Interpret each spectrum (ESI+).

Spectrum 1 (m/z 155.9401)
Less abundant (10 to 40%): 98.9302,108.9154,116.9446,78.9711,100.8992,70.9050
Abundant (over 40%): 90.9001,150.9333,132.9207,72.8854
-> Reads as inorganic or metal-containing ion. Estimated probability 0.80. Eluted at 0.0 min.

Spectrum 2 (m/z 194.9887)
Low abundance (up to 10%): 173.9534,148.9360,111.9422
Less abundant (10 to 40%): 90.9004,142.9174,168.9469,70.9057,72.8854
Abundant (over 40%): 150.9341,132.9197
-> Reads as inorganic or metal-containing ion. Estimated probability 0.80. Eluted at 0.0 min.

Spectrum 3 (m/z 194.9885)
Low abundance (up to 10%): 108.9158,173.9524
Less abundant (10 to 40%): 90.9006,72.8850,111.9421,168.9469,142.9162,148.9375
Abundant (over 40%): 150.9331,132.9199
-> Reads as inorganic or metal-containing ion. Estimated probability 0.80. Eluted at 0.1 min.

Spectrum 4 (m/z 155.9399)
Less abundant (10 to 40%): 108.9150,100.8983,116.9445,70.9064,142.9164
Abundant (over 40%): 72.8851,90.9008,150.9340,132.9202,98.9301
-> Reads as inorganic or metal-containing ion. Estimated probability 0.80. Eluted at 0.1 min.

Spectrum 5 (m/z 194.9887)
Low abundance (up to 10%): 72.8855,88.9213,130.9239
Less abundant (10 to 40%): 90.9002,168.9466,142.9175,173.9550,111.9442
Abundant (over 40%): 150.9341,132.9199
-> Reads as inorganic or metal-containing ion. Estimated probability 0.80. Eluted at 0.1 min.

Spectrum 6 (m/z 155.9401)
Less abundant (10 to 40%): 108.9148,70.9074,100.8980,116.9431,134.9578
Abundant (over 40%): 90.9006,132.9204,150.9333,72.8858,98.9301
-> Reads as inorganic or metal-containing ion. Estimated probability 0.80. Eluted at 0.1 min.

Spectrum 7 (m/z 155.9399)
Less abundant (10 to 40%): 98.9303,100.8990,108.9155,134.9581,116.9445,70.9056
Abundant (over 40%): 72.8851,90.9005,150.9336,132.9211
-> Reads as inorganic or metal-containing ion. Estimated probability 0.80. Eluted at 0.1 min.

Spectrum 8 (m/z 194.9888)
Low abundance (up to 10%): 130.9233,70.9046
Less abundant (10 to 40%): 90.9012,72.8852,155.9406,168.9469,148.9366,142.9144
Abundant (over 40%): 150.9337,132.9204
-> Reads as inorganic or metal-containing ion. Estimated probability 0.80. Eluted at 0.2 min.

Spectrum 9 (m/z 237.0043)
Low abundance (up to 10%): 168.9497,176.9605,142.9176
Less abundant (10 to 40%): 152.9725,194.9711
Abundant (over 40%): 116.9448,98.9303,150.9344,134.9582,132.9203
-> Reads as inorganic or metal-containing ion. Estimated probability 0.80. Eluted at 0.2 min.

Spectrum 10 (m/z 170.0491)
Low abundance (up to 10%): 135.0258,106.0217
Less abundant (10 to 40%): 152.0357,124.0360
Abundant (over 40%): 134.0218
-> Probably not a sample metabolite as such: calcium adduct ion, CaC6H12NO2+. Estimated probability 0.59. Eluted at 0.3 min.

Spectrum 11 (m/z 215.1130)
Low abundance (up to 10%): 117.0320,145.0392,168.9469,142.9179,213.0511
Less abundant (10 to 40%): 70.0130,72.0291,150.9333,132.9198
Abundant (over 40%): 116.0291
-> Reads as inorganic or metal-containing ion. A better scan would help confirm this. Estimated probability 0.78. Eluted at 0.5 min.

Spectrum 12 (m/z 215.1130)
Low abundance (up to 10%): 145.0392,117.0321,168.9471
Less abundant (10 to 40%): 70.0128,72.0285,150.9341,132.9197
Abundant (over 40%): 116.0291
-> Reads as inorganic or metal-containing ion. A better scan would help confirm this. Estimated probability 0.78. Eluted at 0.5 min.

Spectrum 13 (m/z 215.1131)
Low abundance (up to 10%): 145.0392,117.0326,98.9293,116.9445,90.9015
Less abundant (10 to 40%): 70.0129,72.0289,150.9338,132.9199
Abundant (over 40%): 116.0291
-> Reads as inorganic or metal-containing ion. A better scan would help confirm this. Estimated probability 0.78. Eluted at 0.6 min.

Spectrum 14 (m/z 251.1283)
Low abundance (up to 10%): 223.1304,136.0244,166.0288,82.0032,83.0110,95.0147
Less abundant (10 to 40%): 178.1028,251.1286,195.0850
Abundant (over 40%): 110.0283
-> Tentative composition C14H19O4+. This spectrum alone may not be enough to confirm it. Much of the strong signal is not assigned to this ion. Eluted at 0.8 min.

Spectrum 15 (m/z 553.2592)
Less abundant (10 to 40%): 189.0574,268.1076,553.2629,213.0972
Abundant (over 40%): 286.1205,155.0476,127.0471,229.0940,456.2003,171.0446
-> No annotation. Eluted at 0.8 min.

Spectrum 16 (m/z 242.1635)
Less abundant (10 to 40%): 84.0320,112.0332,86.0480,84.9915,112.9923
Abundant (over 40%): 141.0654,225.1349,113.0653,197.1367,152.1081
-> Precursor loses NH3 to 225.1349. Eluted at 0.8 min.

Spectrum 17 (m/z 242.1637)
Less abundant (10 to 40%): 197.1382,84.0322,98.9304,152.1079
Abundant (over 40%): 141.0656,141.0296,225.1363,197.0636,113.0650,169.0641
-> Precursor loses NH3 to 225.1363. Eluted at 1.0 min.

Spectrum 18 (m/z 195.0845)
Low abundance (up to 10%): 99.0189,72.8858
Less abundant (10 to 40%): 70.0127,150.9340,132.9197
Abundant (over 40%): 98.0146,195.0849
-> Tentative formulas, best first: C11H15OS+ (score 0.10, explains 26%). Eluted at 1.0 min.

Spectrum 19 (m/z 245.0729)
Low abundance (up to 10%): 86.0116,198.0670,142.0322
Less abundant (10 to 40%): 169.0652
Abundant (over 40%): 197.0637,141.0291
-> Tentative formulas, best first: C10H11F2N2O3+ (score 0.22, explains 94%). Eluted at 1.1 min.

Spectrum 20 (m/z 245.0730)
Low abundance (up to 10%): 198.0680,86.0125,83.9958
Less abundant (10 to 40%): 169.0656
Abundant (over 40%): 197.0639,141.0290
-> Tentative formulas, best first: C10H11F2N2O3+ (score 0.17, explains 82%). Eluted at 1.2 min.

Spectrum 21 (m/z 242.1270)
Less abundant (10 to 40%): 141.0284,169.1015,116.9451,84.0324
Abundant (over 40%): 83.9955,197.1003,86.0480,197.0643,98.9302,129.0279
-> No annotation. Eluted at 1.3 min.

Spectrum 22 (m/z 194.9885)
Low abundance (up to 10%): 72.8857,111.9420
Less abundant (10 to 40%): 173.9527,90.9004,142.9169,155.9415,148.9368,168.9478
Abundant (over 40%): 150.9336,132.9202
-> Reads as inorganic or metal-containing ion. Estimated probability 0.80. Eluted at 1.4 min.

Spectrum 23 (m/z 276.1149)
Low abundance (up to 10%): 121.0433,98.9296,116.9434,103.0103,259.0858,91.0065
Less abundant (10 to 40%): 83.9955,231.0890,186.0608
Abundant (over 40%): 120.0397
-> No confident match or formula. Eluted at 1.5 min.

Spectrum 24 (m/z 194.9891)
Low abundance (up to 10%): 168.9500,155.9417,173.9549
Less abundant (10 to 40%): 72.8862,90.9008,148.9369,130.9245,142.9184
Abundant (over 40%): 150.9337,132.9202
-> Reads as inorganic or metal-containing ion. Estimated probability 0.80. Eluted at 1.8 min.

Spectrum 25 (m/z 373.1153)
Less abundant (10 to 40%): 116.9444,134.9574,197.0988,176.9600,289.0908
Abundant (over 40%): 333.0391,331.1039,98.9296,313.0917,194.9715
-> Precursor loses C2H2O to 331.1039, C2H4O2 to 313.0917. Eluted at 2.0 min.

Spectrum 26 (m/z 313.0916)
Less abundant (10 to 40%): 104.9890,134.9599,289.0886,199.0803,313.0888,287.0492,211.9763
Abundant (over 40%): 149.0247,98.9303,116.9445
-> Tentative composition C14H17O8+. This ion alone may not settle the call. Much of the strong signal is not assigned to this ion. Eluted at 2.0 min.

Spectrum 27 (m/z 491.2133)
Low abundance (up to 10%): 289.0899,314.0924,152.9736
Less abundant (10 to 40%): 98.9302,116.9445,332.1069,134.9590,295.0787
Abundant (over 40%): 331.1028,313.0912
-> Tentative composition C20H36NaO12+. Estimated probability 0.51. Eluted at 2.0 min.
Peaks: 313.0912: C12H18NaO8+ | 331.1028: C12H20NaO9+

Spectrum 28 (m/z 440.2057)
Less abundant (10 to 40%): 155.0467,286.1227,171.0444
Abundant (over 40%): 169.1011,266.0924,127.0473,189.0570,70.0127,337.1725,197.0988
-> Fragments with one fitting formula: 169.1011 C13H13+. Eluted at 2.1 min.

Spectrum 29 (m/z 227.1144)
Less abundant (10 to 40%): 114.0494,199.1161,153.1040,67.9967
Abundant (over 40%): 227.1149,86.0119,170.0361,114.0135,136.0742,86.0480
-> Unknown. Eluted at 2.2 min.

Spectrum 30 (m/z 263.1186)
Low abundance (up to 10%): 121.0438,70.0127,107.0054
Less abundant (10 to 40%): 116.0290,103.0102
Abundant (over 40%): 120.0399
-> Tentative formulas, best first: C9H19N4O3S+ (score 0.28, explains 73%). Eluted at 2.2 min.

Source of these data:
Sample origin: Xenorhabdus hominickii
Instrument: impact HD
Sample metadata: extract: methanol; strain: DSM 17903; setting: growth temperature 30 C; medium: DSMZ medium 1
Study: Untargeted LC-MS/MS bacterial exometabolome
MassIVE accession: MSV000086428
